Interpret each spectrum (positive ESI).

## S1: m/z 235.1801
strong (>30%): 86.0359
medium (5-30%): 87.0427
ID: Tentative composition C14H23N2O+. Some main peaks are unassigned, so the spectrum may be mixed. It comes off at 18.1 min. Collision energy 35.

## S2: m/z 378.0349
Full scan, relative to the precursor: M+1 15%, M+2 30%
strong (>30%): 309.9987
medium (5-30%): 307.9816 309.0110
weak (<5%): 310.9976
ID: Tentative composition C15H17Cl3N3O2+. What was isolated is the M+2 isotope of that ion. It comes off at 18.6 min. Collision energy 35.

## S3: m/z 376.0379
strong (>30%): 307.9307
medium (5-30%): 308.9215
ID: Tentative composition C15H17Cl3N3O2+. This scan alone may not settle the call. Some main peaks are unassigned, so the spectrum may be mixed. It comes off at 18.6 min. Collision energy 35.

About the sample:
Organism listed for the study: Cucurbita maxima
Instrument: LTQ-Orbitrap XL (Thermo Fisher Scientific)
Run details: isolate: KDRI2022_SE67_CM0001; tissue: fruit; treatment: raw
Data set: LC-MS analysis of boiled squash
